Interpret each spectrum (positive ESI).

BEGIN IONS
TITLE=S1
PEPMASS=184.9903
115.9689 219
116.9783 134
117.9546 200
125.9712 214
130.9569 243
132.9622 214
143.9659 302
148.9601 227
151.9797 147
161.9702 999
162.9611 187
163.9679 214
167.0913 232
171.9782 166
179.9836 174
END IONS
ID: Reads as inorganic or metal-containing ion. This scan alone may not settle the call. Retention time: 406 s.

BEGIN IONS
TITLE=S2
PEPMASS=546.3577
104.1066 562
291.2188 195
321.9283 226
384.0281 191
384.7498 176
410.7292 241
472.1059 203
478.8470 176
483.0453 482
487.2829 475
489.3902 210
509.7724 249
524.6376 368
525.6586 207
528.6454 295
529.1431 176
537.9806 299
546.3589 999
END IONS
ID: A weak lead: LPC 18:0 or its isomer PC O-18:0, C26H54NO7P, [M+Na]+. Some main peaks are unassigned, so the spectrum may be mixed. Retention time: 409 s.

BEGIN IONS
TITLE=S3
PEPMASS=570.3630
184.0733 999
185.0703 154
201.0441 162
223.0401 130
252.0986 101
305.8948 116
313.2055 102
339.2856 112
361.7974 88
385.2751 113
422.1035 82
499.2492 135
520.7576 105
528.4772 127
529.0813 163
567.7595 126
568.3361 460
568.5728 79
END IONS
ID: Likely formula C30H52NO7P ([M+H]+, ion C30H53NO7P+). This scan alone may not settle the call. Retention time: 352 s.

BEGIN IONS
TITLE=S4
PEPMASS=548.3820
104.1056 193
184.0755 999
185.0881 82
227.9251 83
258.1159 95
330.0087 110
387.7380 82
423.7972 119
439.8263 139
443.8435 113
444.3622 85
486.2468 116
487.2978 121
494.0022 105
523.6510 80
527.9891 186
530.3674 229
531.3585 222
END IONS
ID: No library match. Candidate ion formulas, none certain: C28H54NO9+ (score 0.24, explains 36%). Neutral losses: H2O to 530.3674. By mass alone: 104.1056 C5H14NO+. Commonly read as 104.1056 (choline), though other structures fit. Retention time: 384 s.

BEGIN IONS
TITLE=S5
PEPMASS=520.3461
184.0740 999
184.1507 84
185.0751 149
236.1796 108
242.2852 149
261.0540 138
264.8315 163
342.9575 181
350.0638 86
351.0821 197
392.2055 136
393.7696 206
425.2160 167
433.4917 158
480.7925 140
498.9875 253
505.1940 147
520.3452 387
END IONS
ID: Best ion formula, uncertain: C26H51NO7P+. Retention time: 343 s.

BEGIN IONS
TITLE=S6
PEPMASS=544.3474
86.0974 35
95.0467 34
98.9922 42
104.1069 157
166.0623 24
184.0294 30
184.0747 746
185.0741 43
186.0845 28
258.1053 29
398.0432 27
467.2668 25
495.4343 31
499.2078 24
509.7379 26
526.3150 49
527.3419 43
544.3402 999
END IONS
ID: Probably LPC 20:4, C28H50NO7P, as [M+H]+. Retention time: 344 s.

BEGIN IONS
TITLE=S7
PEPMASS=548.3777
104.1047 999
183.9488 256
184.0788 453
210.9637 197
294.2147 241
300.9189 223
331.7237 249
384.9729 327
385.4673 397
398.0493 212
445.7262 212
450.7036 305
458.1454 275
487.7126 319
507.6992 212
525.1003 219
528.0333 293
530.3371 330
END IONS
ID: Best ion formula, uncertain: C28H55NO7P+. This scan alone may not settle the call. Some main peaks are unassigned, so the spectrum may be mixed. Retention time: 386 s.

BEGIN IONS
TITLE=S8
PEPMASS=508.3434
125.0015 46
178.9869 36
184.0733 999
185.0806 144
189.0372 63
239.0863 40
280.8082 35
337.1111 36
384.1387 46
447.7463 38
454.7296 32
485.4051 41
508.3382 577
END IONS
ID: Probably LPC 17:1, C25H50NO7P, as [M+H]+. Retention time: 345 s.

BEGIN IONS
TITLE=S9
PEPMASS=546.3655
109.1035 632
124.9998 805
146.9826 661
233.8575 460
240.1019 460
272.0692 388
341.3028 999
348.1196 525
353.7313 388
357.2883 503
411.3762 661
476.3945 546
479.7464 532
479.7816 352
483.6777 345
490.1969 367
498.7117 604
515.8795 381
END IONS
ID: Best ion formula, uncertain: C28H53NO7P+. This scan alone may not settle the call. Retention time: 396 s.

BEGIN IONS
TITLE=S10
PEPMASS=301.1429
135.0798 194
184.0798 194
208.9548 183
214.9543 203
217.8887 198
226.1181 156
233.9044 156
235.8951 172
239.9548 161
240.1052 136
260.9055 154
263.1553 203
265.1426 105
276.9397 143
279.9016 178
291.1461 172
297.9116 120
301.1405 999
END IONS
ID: Ion formula C16H22NaO4+; adduct and structure open. This ion alone may not settle the call. Some main peaks are unassigned, so the spectrum may be mixed. Retention time: 366 s.

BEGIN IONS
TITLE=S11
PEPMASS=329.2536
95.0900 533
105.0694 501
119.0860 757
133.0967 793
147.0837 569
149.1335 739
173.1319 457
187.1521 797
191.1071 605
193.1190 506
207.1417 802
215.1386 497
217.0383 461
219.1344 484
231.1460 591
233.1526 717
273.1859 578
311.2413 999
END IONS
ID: Best ion formula, uncertain: C22H33O2+. This scan alone may not settle the call. Retention time: 417 s.

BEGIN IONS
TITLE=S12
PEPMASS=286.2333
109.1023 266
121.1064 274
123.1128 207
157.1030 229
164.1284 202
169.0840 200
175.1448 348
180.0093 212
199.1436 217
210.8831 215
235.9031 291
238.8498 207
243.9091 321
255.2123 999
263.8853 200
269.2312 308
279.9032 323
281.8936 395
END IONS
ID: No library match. No confident formula. By mass alone: 164.1284 C7H18NO3+, 109.1023 C8H13+. Retention time: 423 s.

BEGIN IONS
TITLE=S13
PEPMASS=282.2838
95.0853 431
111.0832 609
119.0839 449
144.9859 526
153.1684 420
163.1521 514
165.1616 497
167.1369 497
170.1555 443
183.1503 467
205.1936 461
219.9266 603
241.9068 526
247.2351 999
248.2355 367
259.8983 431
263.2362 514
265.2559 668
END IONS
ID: Best ion formula, uncertain: C18H36NO+. This scan alone may not settle the call. Some main peaks are unassigned, so the spectrum may be mixed. Retention time: 428 s.

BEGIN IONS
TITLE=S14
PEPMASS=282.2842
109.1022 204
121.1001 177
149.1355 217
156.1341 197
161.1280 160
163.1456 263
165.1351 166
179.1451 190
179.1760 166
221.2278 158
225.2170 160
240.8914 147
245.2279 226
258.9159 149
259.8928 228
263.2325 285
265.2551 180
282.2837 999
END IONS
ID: Best ion formula, uncertain: C18H36NO+. This scan alone may not settle the call. Some main peaks are unassigned, so the spectrum may be mixed. Retention time: 425 s.

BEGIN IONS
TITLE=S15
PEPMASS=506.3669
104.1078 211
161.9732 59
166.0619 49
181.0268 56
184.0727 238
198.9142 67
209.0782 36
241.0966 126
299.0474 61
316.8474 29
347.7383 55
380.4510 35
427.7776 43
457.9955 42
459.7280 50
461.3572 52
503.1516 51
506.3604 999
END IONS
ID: Likely formula C26H52NO6P ([M+H]+, ion C26H53NO6P+). Retention time: 383 s.

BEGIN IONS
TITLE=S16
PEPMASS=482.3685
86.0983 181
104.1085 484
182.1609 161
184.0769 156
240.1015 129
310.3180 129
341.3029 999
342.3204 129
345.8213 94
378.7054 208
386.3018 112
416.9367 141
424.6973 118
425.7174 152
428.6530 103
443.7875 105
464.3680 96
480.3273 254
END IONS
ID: Probably LPC O-16:0, C24H52NO6P, as [M+H]+. This scan alone may not settle the call. Retention time: 378 s.

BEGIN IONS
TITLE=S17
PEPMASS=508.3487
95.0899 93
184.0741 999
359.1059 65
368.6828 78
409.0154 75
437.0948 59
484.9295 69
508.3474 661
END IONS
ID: Probably LPC 17:1, C25H50NO7P, as [M+H]+. This scan alone may not settle the call. Retention time: 346 s.

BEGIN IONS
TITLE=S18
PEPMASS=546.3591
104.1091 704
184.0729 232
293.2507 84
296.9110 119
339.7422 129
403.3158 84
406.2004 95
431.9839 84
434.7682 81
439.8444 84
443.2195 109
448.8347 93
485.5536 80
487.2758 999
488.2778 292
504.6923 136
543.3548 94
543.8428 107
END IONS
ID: Best ion formula, uncertain: C26H54NNaO7P+. Retention time: 406 s.

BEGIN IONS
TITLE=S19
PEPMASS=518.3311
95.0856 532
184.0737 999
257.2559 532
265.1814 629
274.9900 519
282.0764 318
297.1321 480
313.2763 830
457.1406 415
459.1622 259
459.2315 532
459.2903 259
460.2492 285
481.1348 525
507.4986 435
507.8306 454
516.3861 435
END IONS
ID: Ion formula C24H50NNaO7P+; adduct and structure open. This scan alone may not settle the call. Retention time: 355 s.

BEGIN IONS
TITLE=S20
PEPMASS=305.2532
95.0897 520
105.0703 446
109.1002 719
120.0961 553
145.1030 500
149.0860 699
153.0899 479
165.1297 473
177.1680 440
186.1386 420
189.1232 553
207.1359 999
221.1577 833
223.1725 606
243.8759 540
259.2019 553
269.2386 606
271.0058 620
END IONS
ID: Best ion formula, uncertain: C20H33O2+. This scan alone may not settle the call. Retention time: 424 s.

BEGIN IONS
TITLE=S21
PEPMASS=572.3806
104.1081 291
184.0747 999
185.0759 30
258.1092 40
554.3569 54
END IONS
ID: Peaks explained: 554.3569 C30H53NO6P+, 258.1092 C8H21NO6P+, 104.1081 C5H14NO+. A weak lead: LPC 22:4, C30H54NO7P, [M+H]+. Retention time: 374 s.

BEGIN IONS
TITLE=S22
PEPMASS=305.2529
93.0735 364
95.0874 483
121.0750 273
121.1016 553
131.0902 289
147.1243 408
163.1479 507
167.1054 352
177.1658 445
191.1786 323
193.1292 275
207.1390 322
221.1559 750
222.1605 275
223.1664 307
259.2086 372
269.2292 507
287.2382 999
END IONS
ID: Best ion formula, uncertain: C20H33O2+. This scan alone may not settle the call. Retention time: 422 s.

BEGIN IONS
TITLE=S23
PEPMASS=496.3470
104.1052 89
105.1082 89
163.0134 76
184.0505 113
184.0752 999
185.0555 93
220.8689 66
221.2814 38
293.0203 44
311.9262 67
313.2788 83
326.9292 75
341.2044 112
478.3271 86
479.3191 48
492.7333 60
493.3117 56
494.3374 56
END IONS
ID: Main product ions: 479.3191 C24H48O7P+, 478.3271 C24H49NO6P+. Best ion formula, uncertain: C24H51NO7P+. Retention time: 357 s.

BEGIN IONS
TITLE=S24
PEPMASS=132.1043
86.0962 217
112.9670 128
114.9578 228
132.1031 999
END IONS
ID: Best ion formula, uncertain: C6H14NO2+. This scan alone may not settle the call. Retention time: 399 s.

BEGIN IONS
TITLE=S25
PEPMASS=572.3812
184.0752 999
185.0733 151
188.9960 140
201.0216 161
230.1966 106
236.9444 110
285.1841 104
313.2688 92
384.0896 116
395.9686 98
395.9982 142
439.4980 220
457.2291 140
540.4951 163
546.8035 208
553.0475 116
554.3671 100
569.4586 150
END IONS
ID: Ion formula C30H55NO7P+; adduct and structure open. This scan alone may not settle the call. Retention time: 370 s.

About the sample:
Organism: Homo sapiens
Mass spectrometer: maXis
Study design: Cultures of human cells and their media were analysed by LC-MS on a maXis instrument.
Preparation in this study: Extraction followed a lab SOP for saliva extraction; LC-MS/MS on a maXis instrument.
Material: cell culture
Method: maXis
Data set: Human cell cultures
Tags: cell cultures, media
